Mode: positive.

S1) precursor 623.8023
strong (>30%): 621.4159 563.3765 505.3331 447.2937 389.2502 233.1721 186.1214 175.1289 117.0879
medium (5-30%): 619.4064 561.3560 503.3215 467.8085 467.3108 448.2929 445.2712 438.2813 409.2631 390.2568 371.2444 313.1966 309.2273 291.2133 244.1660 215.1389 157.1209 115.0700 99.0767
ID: Low-mass fragments fit 157.1209 C9H17O2+. Elutes at 11.1 min.

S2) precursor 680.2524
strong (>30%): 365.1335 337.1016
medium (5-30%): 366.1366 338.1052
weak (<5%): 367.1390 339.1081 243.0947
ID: Ranked ion formulas (unconfirmed): C32H42NO15+ 0.32. Elutes at 11.5 min.

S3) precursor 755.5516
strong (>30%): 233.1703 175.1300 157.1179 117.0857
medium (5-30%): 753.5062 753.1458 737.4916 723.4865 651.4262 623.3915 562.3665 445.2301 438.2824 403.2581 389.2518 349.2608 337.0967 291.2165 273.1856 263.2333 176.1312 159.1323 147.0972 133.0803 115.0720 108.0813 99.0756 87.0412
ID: Ion formula probably C39H79O13+. This scan alone may not settle the call. Some main peaks are unassigned, so the spectrum may be mixed. Elutes at 11.6 min.

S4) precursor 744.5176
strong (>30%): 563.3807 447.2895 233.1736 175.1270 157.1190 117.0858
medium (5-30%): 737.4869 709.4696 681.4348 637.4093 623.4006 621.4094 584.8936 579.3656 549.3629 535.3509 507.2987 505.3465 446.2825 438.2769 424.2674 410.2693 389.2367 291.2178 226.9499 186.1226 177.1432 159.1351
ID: Unknown. Elutes at 11.7 min.

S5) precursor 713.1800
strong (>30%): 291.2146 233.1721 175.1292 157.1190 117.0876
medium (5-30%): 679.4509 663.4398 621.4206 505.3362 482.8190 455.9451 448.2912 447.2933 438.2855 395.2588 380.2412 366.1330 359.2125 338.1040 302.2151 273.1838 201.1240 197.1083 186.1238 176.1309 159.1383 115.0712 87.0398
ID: Not annotated. Elutes at 11.9 min.

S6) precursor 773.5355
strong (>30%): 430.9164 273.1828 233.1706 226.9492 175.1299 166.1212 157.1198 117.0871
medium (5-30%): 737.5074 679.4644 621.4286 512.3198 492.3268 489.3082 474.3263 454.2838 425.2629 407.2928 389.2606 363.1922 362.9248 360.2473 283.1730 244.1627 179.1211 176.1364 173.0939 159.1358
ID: Losses from the precursor: 2 H2O to 737.5074. Elutes at 12.0 min.

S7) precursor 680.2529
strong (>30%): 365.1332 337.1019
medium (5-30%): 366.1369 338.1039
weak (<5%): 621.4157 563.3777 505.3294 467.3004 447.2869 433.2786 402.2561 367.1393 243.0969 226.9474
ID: Ranked ion formulas (unconfirmed): C32H42NO15+ 0.32. Elutes at 12.0 min.

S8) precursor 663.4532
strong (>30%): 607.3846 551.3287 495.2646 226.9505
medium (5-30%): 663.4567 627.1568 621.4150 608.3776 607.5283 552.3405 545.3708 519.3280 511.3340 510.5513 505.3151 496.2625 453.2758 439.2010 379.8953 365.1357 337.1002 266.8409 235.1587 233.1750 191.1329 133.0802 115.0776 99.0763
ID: Likely formula C42H63O4P ([M+H]+, ion C42H64O4P+). Elutes at 12.6 min.

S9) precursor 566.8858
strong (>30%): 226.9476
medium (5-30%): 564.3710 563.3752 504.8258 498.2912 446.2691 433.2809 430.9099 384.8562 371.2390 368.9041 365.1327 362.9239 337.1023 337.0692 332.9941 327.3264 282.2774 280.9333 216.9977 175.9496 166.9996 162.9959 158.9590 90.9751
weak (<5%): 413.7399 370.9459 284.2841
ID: Likely salt cluster ion: C8O8F12Na5+. This scan alone may not settle the call. Elutes at 12.7 min.

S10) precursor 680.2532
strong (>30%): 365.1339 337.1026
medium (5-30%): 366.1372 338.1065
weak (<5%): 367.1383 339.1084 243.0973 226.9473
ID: Ranked ion formulas (unconfirmed): C32H42NO15+ 0.34. Elutes at 13.1 min.

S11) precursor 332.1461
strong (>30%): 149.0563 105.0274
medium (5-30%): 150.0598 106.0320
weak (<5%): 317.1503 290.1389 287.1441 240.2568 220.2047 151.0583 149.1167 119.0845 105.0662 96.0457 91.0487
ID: Ion formula probably C18H22NO5+. This ion alone may not settle the call. Some main peaks are unassigned, so the spectrum may be mixed. Elutes at 13.2 min.

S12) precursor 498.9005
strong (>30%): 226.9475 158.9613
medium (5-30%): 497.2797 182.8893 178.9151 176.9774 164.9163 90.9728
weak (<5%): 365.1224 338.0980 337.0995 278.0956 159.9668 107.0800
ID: Likely salt cluster ion: C7H3O10F6Na6+. Elutes at 13.3 min.

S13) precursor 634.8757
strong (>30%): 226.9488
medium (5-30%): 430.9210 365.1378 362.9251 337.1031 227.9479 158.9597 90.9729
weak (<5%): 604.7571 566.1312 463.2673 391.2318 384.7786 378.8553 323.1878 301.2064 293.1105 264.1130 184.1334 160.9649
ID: Likely inorganic or metal-containing ion. Elutes at 13.3 min.

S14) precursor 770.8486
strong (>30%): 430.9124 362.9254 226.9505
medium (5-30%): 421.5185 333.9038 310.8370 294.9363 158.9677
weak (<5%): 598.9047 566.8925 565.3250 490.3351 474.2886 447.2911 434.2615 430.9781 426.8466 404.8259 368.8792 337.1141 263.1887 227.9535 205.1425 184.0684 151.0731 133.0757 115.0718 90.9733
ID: Likely salt cluster ion: C11H7O18F6Na10+. This scan alone may not settle the call. Elutes at 13.3 min.

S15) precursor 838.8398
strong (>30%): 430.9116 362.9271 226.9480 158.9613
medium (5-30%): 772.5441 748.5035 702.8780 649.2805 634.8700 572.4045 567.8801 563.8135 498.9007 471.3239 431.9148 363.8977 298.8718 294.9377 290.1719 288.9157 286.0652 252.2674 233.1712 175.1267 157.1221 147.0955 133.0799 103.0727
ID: Likely salt cluster ion: C12H12O24Na13+. This scan alone may not settle the call. Elutes at 13.3 min.

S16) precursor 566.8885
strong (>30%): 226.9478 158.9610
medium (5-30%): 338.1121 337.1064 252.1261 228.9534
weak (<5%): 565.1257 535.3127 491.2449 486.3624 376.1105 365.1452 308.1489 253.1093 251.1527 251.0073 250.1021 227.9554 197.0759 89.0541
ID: Likely salt cluster ion: C8O8F12Na5+. Elutes at 13.3 min.

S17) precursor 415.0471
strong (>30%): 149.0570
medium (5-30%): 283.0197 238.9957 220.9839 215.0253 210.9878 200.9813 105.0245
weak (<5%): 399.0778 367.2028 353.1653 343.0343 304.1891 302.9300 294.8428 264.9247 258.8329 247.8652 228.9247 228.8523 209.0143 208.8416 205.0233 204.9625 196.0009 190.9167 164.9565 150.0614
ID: Ion formula probably C15H16ClN4O6S+. Elutes at 13.6 min.
Candidates for C15H15ClN4O6S [M+H]+, with the chance of each: CCOC(=O)c1ccccc1S(=O)(=O)NC(=O)Nc1nc(Cl)cc(OC)n1 46% | something else 54%
Peaks: m/z 164.9565 C4H2ClO5+ | m/z 204.9625 C5H2ClN2O5+ | m/z 210.9878 C8H4ClN2O3+ | m/z 283.0197 C10H8ClN4O4+

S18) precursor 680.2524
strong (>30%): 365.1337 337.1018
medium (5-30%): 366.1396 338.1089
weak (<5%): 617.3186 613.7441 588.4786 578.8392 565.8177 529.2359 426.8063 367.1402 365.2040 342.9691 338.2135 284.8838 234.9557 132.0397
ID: Ranked ion formulas (unconfirmed): C32H42NO15+ 0.30. Elutes at 13.6 min.

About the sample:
Species: Mus musculus
Mass spectrometer: maXis
Strain: C57BL/6NHsd
Material: feces
Study: Letrozole Treated Mice Fecal Metabolome
Accession: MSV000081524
